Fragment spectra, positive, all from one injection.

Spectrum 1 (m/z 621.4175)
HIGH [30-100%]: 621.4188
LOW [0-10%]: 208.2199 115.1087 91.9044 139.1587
Composition C30H62NaO11+; not identified further. This ion alone may not settle the call. RT 6.0 min.

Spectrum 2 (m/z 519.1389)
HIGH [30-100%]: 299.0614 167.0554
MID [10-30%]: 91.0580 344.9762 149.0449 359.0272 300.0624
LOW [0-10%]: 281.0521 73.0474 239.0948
Reads as siloxane background ion. RT 6.0 min.

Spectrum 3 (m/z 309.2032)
HIGH [30-100%]: 59.0499 [C3H7O+]
MID [10-30%]: 309.2030 [C16H30NaO4+ precursor] 117.0912 [C6H13O2+]
LOW [0-10%]: 57.0343 [C3H5O+] 294.8366 280.8489 99.0807 278.2080
Ion formula probably C16H30NaO4+. The call may need more than this one scan. RT 6.0 min.
Chance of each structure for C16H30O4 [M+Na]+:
- 2,2,4-Trimethyl-1,3-pentadienol diisobutyrate, CC(C)C(=O)OCC(C)(C)C(OC(=O)C(C)C)C(C)C: 0.37
- (3-butanoyloxy-2,2,4-trimethylpentyl) butanoate, CCCC(=O)OCC(C)(C)C(OC(=O)CCC)C(C)C: 0.03
- 2,4,4-trimethylpentane-1,3-diyl bis(2-methylpropanoate), CC(C)C(=O)OCC(C)C(OC(=O)C(C)C)C(C)(C)C: 0.03
- none of these: 0.57

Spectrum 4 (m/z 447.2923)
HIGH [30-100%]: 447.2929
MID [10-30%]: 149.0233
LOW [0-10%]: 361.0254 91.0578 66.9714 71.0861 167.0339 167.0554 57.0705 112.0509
Composition C21H44NaO8+; not identified further. This ion alone may not settle the call. RT 6.1 min.

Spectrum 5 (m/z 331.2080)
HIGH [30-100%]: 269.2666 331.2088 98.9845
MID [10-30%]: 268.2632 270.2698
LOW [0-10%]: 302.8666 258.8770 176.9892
Composition C15H32NaO6+; not identified further. This ion alone may not settle the call. Some main peaks are unassigned, so the spectrum may be mixed. RT 6.1 min.

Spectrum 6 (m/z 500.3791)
HIGH [30-100%]: 59.0499 [C3H7O+] 117.0912 [C6H13O2+]
LOW [0-10%]: 276.9508 175.1331 [C9H19O3+] 57.0343 115.0752 492.3554 70.0659 60.0533
Likely PPG (8), CC(O)COC(C)COC(C)COC(C)COC(C)COC(C)COC(C)COC(C)CO (C24H50O9, [M+NH4]+). Likely class: Organooxygen compounds. RT 6.2 min.
Chance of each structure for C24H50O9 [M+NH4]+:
- PPG (8), CC(O)COC(C)COC(C)COC(C)COC(C)COC(C)COC(C)COC(C)CO: 0.71
- CC(O)COC(C)COC(C)COC(C)COCC(C)OCC(C)OCC(C)OCC(C)O: 0.06
- none of these: 0.23

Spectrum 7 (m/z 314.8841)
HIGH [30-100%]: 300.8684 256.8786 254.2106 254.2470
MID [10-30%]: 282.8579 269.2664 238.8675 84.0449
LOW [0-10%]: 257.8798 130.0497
Reads as inorganic or metal-containing ion. RT 6.2 min.

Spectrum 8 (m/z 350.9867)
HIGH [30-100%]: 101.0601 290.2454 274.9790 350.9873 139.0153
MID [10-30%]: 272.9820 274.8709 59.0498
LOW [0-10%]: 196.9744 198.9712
Ion formula probably C9H18Cl3NaO4P+. The selected precursor is its M+2 isotope peak. RT 6.2 min.

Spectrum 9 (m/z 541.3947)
HIGH [30-100%]: 59.0499 [C3H7O+]
MID [10-30%]: 101.0601 [C5H9O2+] 117.0912 [C6H13O2+] 57.0342 [C3H5O+]
LOW [0-10%]: 115.0750 99.0443
Likely PPG (9), CC(O)COC(C)COC(C)COC(C)COC(C)COC(C)COC(C)COC(C)COC(C)CO (C27H56O10, [M+H]+). Likely class: Organooxygen compounds. RT 6.3 min.
Chance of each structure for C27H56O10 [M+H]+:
- PPG (9), CC(O)COC(C)COC(C)COC(C)COC(C)COC(C)COC(C)COC(C)COC(C)CO: 0.71
- none of these: 0.29

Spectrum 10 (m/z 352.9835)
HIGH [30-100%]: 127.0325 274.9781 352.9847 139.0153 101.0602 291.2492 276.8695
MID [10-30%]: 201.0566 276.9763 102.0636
Small ions: 101.0602 C5H9O2+. No confident formula. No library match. RT 6.3 min.

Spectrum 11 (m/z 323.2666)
HIGH [30-100%]: 262.2142 [C15H29NNaO+] 294.8357 59.0499 [C3H7O+] 112.0507
MID [10-30%]: 226.0683 246.9103 256.8792 232.8356 323.2631 131.0703
Ion formula probably C17H36N2NaO2+. RT 6.4 min.
Chance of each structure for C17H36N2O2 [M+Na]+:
- lauramidopropyl dimethylamine oxide, CCCCCCCCCCCC(=O)NCCC[N+](C)(C)[O-]: 0.41
- none of these: 0.59

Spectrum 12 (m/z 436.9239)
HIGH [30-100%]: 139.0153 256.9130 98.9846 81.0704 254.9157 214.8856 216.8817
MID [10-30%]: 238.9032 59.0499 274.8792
Reads as inorganic or metal-containing ion. RT 6.4 min.

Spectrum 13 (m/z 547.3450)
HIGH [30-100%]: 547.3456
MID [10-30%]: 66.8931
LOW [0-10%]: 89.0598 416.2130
Ion formula probably C26H52NaO10+. This ion alone may not settle the call. RT 6.4 min.

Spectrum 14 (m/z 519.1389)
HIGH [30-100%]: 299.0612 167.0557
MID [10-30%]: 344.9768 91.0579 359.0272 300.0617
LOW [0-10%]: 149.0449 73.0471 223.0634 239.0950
Reads as siloxane background ion. RT 6.5 min.

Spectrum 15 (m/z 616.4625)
HIGH [30-100%]: 59.0499 [C3H7O+]
MID [10-30%]: 117.0910 [C6H13O2+]
LOW [0-10%]: 57.0342 [C3H5O+] 115.0756 [C6H11O2+] 175.1329 345.6532 107.9625 186.1277
Tentatively PPG (10), CC(O)COC(C)COC(C)COC(C)COC(C)COC(C)COC(C)COC(C)COC(C)COC(C)CO (C30H62O11, [M+NH4]+). Likely class: Organooxygen compounds. RT 6.5 min.
Chance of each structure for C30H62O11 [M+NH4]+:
- PPG (10), CC(O)COC(C)COC(C)COC(C)COC(C)COC(C)COC(C)COC(C)COC(C)COC(C)CO: 0.58
- CC(O)COC(C)COC(C)COC(C)COC(C)COCC(C)OCC(C)OCC(C)OCC(C)OCC(C)O: 0.06
- none of these: 0.36

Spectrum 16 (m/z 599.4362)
HIGH [30-100%]: 59.0499 [C3H7O+]
MID [10-30%]: 117.0912 [C6H13O2+] 101.0600 [C5H9O2+] 57.0342 [C3H5O+]
LOW [0-10%]: 66.9877 66.9838 115.0755 343.3932 101.0966 355.3638
Tentatively CC(O)COC(C)COC(C)COC(C)COC(C)COCC(C)OCC(C)OCC(C)OCC(C)OCC(C)O or a related isomer (C30H62O11, [M+H]+). Likely class: Organooxygen compounds. RT 6.5 min.
Chance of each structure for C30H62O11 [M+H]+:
- PPG (10), CC(O)COC(C)COC(C)COC(C)COC(C)COC(C)COC(C)COC(C)COC(C)COC(C)CO: 0.30
- CC(O)COC(C)COC(C)COC(C)COC(C)COCC(C)OCC(C)OCC(C)OCC(C)OCC(C)O: 0.13
- none of these: 0.57

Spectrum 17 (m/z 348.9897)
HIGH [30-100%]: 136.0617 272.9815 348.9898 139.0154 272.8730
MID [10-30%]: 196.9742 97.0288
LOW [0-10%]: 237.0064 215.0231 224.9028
Tentatively Tris(1-chloro-2-propyl)phosphate, CC(CCl)OP(=O)(OC(C)CCl)OC(C)CCl (C9H18Cl3O4P, [M+Na]+). RT 6.6 min.

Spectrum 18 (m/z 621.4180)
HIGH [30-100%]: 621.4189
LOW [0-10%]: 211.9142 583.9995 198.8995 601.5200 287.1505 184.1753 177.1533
Composition C30H62NaO11+; not identified further. This ion alone may not settle the call. RT 6.6 min.

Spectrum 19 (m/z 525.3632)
HIGH [30-100%]: 101.0601 [C5H9O2+]
MID [10-30%]: 59.0498 [C3H7O+]
LOW [0-10%]: 105.9151
Ion formula probably C26H53O10+. RT 6.6 min.
Chance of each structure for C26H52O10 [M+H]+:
- CC(=O)OCCCOCCCOCCCOCCCOCCCOCCCOCCCOCCCO: 0.28
- CCCCCCCOCCOCCOCCOCCOCCOCCOCCOCCC(=O)OCC: 0.03
- none of these: 0.69

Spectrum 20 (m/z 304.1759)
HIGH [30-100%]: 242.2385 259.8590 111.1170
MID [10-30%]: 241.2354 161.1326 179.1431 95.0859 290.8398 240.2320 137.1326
Ion formula probably C14H26NO6+. The call may need more than this one scan. Some main peaks are unassigned, so the spectrum may be mixed. RT 6.7 min.

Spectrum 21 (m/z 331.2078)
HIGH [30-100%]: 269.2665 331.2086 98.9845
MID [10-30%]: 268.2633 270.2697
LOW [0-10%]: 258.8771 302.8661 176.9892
Ion formula probably C15H32NaO6+. This ion alone may not settle the call. Some main peaks are unassigned, so the spectrum may be mixed. RT 6.8 min.

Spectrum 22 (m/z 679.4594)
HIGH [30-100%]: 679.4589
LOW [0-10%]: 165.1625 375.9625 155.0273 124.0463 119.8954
Composition C33H68NaO12+; not identified further. This ion alone may not settle the call. RT 6.9 min.

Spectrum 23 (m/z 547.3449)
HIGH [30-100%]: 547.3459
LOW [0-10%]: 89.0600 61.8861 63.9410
Ion formula probably C26H52NaO10+. This ion alone may not settle the call. RT 6.9 min.

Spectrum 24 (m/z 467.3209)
HIGH [30-100%]: 101.0600 [C5H9O2+]
MID [10-30%]: 67.0399 59.0498 [C3H7O+]
LOW [0-10%]: 264.9959 267.1330 282.9600 268.9451 234.1450
Ion formula probably C23H47O9+. RT 6.9 min.
Chance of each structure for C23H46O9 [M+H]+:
- CC(=O)OC(C)COC(C)COC(C)COC(C)COC(C)COC(C)COC(C)CO (in silico): 0.11
- none of these: 0.89

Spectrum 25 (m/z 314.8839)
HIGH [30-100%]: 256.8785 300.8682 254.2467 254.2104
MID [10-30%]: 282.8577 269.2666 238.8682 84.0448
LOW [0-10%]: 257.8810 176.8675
Reads as inorganic or metal-containing ion. RT 7.0 min.

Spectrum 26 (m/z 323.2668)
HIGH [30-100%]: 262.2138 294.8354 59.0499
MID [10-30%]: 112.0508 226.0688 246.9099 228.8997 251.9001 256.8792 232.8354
Ion formula probably C17H36N2NaO2+. RT 7.0 min.

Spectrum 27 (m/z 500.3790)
HIGH [30-100%]: 59.0499 [C3H7O+]
MID [10-30%]: 117.0910 [C6H13O2+]
LOW [0-10%]: 175.1331 [C9H19O3+] 57.0342 [C3H5O+] 276.9496 338.7988 115.0755 187.1118
Likely PPG (8), CC(O)COC(C)COC(C)COC(C)COC(C)COC(C)COC(C)COC(C)CO (C24H50O9, [M+NH4]+). Likely class: Organooxygen compounds. RT 7.1 min.
Chance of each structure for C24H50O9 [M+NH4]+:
- PPG (8), CC(O)COC(C)COC(C)COC(C)COC(C)COC(C)COC(C)COC(C)CO: 0.72
- CC(O)COC(C)COC(C)COC(C)COCC(C)OCC(C)OCC(C)OCC(C)O: 0.06
- none of these: 0.22

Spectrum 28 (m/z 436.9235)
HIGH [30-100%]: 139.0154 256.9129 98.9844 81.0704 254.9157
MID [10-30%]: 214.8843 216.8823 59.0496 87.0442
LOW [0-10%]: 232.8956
Reads as inorganic or metal-containing ion. RT 7.1 min.

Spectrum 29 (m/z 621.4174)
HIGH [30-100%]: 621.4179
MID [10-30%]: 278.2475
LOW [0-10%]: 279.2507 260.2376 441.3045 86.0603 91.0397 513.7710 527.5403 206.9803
Composition C30H62NaO11+; not identified further. This ion alone may not settle the call. RT 7.1 min.

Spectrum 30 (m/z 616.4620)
HIGH [30-100%]: 59.0499 [C3H7O+]
MID [10-30%]: 117.0911 [C6H13O2+]
LOW [0-10%]: 175.1321 115.0752 57.0343 188.7897 138.9519 73.9766
Tentatively PPG (10), CC(O)COC(C)COC(C)COC(C)COC(C)COC(C)COC(C)COC(C)COC(C)COC(C)CO (C30H62O11, [M+NH4]+). Likely class: Organooxygen compounds. RT 7.1 min.
Chance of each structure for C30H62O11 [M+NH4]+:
- PPG (10), CC(O)COC(C)COC(C)COC(C)COC(C)COC(C)COC(C)COC(C)COC(C)COC(C)CO: 0.58
- CC(O)COC(C)COC(C)COC(C)COC(C)COCC(C)OCC(C)OCC(C)OCC(C)OCC(C)O: 0.06
- none of these: 0.36

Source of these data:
Species: Bathymodiolus gladius
Mass spectrometer: Q Exactive
Study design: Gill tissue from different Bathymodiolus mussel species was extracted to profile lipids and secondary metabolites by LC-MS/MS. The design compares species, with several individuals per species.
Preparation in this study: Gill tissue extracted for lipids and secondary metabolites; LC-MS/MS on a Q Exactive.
Material: gill tissue
Project: Bathymodiolus comp
